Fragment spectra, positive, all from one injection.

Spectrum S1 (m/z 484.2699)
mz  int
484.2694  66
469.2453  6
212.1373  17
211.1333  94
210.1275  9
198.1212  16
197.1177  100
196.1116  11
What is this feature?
Best ion formula, uncertain: C31H35N2O3+. What was isolated is the M+1 isotope of that ion. RT = 6.0 min

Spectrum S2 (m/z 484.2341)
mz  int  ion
212.0995  13
211.0970  100  C12H11N4+
210.0907  10  C14H12NO+
184.0872  5  C11H10N3+
183.1012  11  C10H15O3+
What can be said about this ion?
[M+H]+ of C28H29N5O3; a weak lead is CN(C(=O)Oc1cccc(-c2ccc(N3CCOCC3)cc2)c1)C1(c2ccnc(C#N)n2)CCCC1 or something close to it. RT = 5.7 min

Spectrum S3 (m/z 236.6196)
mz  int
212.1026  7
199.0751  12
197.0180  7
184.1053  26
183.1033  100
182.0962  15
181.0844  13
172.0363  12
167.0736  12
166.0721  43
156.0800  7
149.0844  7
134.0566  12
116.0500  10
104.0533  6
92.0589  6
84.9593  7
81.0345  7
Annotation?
Formula: undetermined. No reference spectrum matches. RT = 4.3 min

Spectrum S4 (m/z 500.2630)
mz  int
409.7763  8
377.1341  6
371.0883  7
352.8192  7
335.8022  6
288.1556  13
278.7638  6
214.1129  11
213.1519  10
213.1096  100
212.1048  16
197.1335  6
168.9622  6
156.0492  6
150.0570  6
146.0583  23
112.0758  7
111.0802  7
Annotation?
Fragments with one fitting formula: 112.0758 C6H10NO+, 111.0802 C7H11O+. Formula: undetermined. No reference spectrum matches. RT = 6.3 min

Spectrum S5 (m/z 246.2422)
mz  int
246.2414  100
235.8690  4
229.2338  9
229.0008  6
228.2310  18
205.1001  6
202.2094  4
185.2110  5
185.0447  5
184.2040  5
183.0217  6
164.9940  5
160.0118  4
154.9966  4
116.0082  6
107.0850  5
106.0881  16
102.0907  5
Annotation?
The ion is C14H32NO2+. RT = 4.5 min

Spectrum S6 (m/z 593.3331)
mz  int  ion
593.3273  28  C33H45N4O6+ precursor
591.3270  11
477.9547  4
470.2652  14
469.2532  10
468.2416  14  C30H32N2O3+•
467.2448  8
466.2376  6  C31H32NO3+ (loss of C2H13N3O3)
441.9912  4
419.6644  4
408.2823  4  C22H38N3O4+ (loss of C11H7NO2)
345.1728  13  C23H23NO2+•
344.1728  93  C19H24N2O4+•
343.1632  100  C19H23N2O4+
314.0161  5
251.0113  4
197.8658  4
183.1094  4
Best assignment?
C33H45N4O6+; most likely C33H44N4O6 as [M+H]+. No structure assigned. Class: Tetrapyrroles and derivatives. RT = 4.2 min.
Structure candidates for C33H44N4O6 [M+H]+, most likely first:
- 0.12 CCC1=C(C)C(=O)NC1CC1=NC(=Cc2[nH]c(CC3NC(=O)C(CC)C3C)c(C)c2CCC(=O)O)C(CCC(=O)O)=C1C (in silico)
- 0.04 CCC=C(C)C(Cc1[nH]c(C=C2N=C(CC3NC(=O)C(C)=C3CC)C(C)=C2CCC(=O)O)c(CCC(=O)O)c1C)NC=O
- 0.84 not listed

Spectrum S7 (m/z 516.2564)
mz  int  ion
516.2606  7  C28H38NO8+ precursor
449.9474  4
412.9017  3
291.9576  3
275.1281  3
258.9463  3
213.1389  6
212.1345  14
211.1333  100  C12H19O3+
211.0946  6
210.1278  19  C15H16N+
198.1175  7
197.1163  23  C11H17O3+
196.1115  3
181.0153  3
163.1110  3
156.0756  3
140.0713  5
Annotation?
Best ion formula, uncertain: C28H38NO8+. This scan alone may not settle the call. RT = 4.3 min

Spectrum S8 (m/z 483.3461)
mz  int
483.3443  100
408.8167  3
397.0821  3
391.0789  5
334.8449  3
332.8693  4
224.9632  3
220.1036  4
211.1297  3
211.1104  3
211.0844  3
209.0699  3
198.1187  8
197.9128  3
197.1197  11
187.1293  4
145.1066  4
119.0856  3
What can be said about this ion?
Best ion formula, uncertain: C29H48NaO4+. This scan alone may not settle the call. RT = 6.1 min

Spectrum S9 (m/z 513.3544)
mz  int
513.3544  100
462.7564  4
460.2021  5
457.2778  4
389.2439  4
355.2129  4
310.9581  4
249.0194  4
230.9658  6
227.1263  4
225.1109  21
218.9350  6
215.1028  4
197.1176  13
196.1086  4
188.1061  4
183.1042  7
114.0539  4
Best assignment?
The ion is C30H50NaO5+. This ion alone may not settle the call. RT = 5.4 min

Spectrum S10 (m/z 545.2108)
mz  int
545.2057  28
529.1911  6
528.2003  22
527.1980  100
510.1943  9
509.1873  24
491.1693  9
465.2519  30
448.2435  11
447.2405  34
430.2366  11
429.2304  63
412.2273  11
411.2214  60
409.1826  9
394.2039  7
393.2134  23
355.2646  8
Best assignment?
Neutral losses: H2O to 527.1980, 2 H2O to 509.1873, SO3 to 465.2519. Formula: undetermined. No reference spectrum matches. RT = 4.6 min

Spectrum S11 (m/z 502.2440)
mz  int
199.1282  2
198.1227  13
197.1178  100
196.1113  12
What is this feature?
Best ion formula, uncertain: C27H36NO8+. This scan alone may not settle the call. RT = 4.1 min

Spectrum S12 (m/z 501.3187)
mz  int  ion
483.3005  7
465.2497  7
455.3142  12  C29H43O4+ (loss of CH2O2)
449.2625  6
431.2507  5
276.1575  5
247.1680  7  C16H23O2+
233.1582  10
228.1315  24
227.1752  5
227.1275  100  C12H19O4+
226.1214  12
225.1141  7
212.1029  39  C11H16O4+•
211.0975  5
201.1622  5  C15H21+
175.1465  7
159.1137  5
Identity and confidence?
C30H45O6+; most likely C30H44O6 as [M+H]+. No structure assigned. This scan alone may not settle the call. RT = 5.7 min

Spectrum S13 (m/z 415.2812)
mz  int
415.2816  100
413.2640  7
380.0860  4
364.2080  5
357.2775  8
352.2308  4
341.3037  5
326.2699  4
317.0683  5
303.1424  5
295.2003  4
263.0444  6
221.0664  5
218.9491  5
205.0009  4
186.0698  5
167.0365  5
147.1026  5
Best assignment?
Best ion formula, uncertain: C24H40NaO4+. RT = 6.0 min

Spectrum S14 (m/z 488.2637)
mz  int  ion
452.9600  6
408.8137  4
386.2338  4
358.2350  4  C22H32NO3+ (loss of C5H6O4)
283.2198  5
274.8717  5
273.1350  4
262.1430  6  C15H20NO3+
241.1887  4
238.9372  4
198.1200  19
197.1174  100  C11H17O3+
196.1137  20
179.0908  6  C7H15O5+
160.9285  5
152.0132  5
139.0152  5
120.0762  5
What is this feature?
Best ion formula, uncertain: C27H38NO7+. This scan alone may not settle the call. RT = 4.6 min

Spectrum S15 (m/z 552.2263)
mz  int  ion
546.2665  2
537.1477  2
534.2421  2
482.3010  2
356.9405  2
352.0883  2
349.0013  3
285.0060  3
279.0296  2
263.0577  15  C16H9NO3+•
262.0503  2
244.1719  2
198.1208  12
197.1189  100  C14H15N+•
196.1129  13
178.8973  4
128.0743  2
119.0868  2
What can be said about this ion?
Best ion formula, uncertain: C23H38NO14+. This scan alone may not settle the call. RT = 4.1 min

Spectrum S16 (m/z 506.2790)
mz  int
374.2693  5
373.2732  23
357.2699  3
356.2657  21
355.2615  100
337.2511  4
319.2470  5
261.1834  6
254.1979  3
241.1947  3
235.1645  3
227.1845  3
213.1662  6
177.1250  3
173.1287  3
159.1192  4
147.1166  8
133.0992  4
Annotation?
The ion is C24H44NO8S+. This scan alone may not settle the call. RT = 4.6 min

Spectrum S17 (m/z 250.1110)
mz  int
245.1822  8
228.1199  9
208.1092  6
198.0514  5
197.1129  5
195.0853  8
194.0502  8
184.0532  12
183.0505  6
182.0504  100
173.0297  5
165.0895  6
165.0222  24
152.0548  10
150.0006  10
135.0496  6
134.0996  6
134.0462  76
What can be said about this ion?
Best ion formula, uncertain: C11H16N5S+. This scan alone may not settle the call. RT = 4.5 min

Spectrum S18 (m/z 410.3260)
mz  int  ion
358.2779  33
357.2773  100  C24H37O2+ (loss of 2 H2O + NH3)
355.2598  8
339.2740  8
321.2570  9  C24H33+ (loss of H11NO4)
261.1864  9
247.1656  15
229.1927  12
221.1538  21  C14H21O2+ (loss of C10H23NO2)
215.1818  9
193.1184  10
188.1530  8
175.1483  8  C13H19+
161.1329  11  C12H17+
147.1167  13  C11H15+
135.1160  18  C10H15+
133.1010  8  C10H13+
96.0878  7
What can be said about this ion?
C24H44NO4+; most likely C24H40O4 as [M+NH4]+. No structure assigned. RT = 6.0 min.
Structure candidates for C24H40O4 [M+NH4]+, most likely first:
- 0.25 Deoxycholic acid, CC(CCC(=O)O)C1CCC2C3CCC4CC(O)CCC4(C)C3CC(O)C12C
- 0.08 Hyodeoxycholic acid, CC(CCC(=O)O)C1CCC2C3CC(O)C4CC(O)CCC4(C)C3CCC12C
- 0.05 Isodeoxycholic acid, CC(CCC(=O)O)C1CCC2C3C(O)CC4CCCCC4(C)C3CC(O)C12C
- 0.04 ChenoDeoxyCholic acid, CC(CCC(=O)O)C1CCC2C3C(O)CC4CC(O)CCC4(C)C3CCC12C
- 0.58 not listed

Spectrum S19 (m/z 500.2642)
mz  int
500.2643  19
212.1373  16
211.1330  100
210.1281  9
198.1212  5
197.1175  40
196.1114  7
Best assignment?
Best ion formula, uncertain: C31H35N2O4+. What was isolated is the M+1 isotope of that ion. RT = 4.7 min

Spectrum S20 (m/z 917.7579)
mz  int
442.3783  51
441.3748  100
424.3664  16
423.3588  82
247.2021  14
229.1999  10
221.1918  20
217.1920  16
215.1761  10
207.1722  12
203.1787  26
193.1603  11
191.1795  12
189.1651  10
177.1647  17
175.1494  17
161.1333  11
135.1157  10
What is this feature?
Best ion formula, uncertain: C60H101O6+. This scan alone may not settle the call. RT = 7.3 min

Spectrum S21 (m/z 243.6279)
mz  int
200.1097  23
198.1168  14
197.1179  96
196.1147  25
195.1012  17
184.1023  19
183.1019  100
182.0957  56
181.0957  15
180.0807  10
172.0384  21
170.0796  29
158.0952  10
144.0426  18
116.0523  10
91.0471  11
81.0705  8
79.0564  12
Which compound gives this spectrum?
Formula: undetermined. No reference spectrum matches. RT = 4.6 min

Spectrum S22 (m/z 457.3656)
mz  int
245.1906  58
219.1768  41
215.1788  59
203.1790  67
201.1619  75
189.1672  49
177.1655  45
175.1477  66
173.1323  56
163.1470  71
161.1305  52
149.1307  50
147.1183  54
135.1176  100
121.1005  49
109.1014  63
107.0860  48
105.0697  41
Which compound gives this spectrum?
C30H49O3+; most likely C30H48O3 as [M+H]+. No structure assigned. RT = 6.5 min

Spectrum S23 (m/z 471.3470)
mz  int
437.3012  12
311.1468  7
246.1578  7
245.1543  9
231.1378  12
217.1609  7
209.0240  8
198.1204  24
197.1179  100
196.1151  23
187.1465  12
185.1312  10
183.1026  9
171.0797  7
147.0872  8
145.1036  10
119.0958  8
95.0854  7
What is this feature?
Best ion formula, uncertain: C30H47O4+. RT = 5.7 min

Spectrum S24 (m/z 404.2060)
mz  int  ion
371.2527  5
335.2354  4
249.0997  4
218.9484  3
158.1186  4
149.1326  3
149.0666  3
147.0634  11
130.8938  3
129.0548  18  C6H9O3+
122.0665  9
121.0648  74  C8H9O+
111.0473  5
106.0708  6
105.0696  100  C8H9+
103.0553  6
93.0685  18
91.0564  9
Best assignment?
Best ion formula, uncertain: C22H30NO6+. This scan alone may not settle the call. RT = 5.3 min

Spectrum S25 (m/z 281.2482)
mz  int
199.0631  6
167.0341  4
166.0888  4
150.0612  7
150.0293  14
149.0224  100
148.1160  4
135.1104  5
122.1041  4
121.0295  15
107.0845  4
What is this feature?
Best ion formula, uncertain: C18H33O2+. This scan alone may not settle the call. Some main peaks are unassigned, so the spectrum may be mixed. RT = 6.8 min

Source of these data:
Organism: Mus musculus
Instrument: impact
Material: caecum tissue
Extract: methanol-water (1:1)
Health: colorectal cancer
Method: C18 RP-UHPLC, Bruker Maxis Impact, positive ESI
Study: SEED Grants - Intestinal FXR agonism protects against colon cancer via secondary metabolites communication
